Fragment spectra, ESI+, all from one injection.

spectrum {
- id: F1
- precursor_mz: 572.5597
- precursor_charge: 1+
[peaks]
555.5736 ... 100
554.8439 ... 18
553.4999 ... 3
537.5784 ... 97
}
Reads as inorganic or metal-containing ion. RT = 3827 s

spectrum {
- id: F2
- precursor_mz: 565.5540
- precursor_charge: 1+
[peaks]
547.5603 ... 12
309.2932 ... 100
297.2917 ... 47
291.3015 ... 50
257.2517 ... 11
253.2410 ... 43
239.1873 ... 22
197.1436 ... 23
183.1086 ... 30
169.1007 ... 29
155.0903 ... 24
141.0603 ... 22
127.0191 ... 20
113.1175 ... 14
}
Ion formula probably C37H73O3+. This ion alone may not settle the call. Much of the strong signal is not assigned to this ion. RT = 3915 s

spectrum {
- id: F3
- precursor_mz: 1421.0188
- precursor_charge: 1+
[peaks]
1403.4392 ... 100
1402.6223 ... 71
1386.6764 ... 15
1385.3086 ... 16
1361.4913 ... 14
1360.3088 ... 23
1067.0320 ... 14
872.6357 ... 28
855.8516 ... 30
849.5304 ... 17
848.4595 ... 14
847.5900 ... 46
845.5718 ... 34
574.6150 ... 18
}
Ion formula probably C77H148NO17P2+. Much of the strong signal is not assigned to this ion. RT = 4006 s

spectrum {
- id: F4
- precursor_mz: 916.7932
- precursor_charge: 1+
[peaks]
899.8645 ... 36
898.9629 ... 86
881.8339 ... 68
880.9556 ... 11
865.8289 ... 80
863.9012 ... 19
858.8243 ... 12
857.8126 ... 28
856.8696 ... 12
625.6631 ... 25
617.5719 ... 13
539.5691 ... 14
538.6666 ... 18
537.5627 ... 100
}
Ion formula probably C57H106NO7+. Much of the strong signal is not assigned to this ion. RT = 4068 s

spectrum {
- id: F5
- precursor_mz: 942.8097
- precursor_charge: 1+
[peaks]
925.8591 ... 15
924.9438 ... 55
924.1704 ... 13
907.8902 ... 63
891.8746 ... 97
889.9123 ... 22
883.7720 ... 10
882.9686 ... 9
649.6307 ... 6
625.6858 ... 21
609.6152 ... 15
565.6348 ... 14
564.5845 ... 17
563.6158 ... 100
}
Ion formula probably C59H108NO7+. RT = 4070 s

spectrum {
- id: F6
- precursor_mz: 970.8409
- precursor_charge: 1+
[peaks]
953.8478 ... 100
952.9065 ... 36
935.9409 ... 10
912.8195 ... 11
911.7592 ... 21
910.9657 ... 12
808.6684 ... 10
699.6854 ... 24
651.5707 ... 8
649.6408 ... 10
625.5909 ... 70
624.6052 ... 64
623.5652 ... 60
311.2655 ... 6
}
Ion formula probably C61H112NO7+. RT = 4137 s.
Peak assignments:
  623.5652 = C42H73NO2+•
  625.5909 = C43H77O2+
  651.5707 = C44H75O3+
  699.6854 = C44H91O5+

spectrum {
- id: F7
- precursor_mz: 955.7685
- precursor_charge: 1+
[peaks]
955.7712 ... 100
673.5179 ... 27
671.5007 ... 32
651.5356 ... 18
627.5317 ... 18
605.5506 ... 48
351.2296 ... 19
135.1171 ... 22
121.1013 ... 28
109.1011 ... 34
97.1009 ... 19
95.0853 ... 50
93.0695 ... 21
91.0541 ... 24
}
Ion formula probably C61H104NaO6+. RT = 4267 s.
Peak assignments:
  91.0541 = C7H7+
  93.0695 = C7H9+
  95.0853 = C7H11+
  97.1009 = C7H13+
  109.1011 = C8H13+
  121.1013 = C9H13+
  135.1171 = C10H15+
  351.2296 = C22H32NaO2+
  627.5317 = C39H72NaO4+
  671.5007 = C43H68NaO4+
  955.7712 = C61H104NaO6+ (precursor)

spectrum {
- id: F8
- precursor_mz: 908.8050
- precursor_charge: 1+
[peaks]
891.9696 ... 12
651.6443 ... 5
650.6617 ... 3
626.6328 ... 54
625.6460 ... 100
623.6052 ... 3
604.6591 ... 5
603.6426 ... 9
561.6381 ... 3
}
Ion formula probably C59H106NO5+. This ion alone may not settle the call. RT = 4271 s

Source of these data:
Sample origin: Homo sapiens
Instrument: LTQ Orbitrap Velos
Treatment: mock infection
Method: lipidomics, positive mode
Time: 0 hours
Material: Calu-3 2B4 cells
Study: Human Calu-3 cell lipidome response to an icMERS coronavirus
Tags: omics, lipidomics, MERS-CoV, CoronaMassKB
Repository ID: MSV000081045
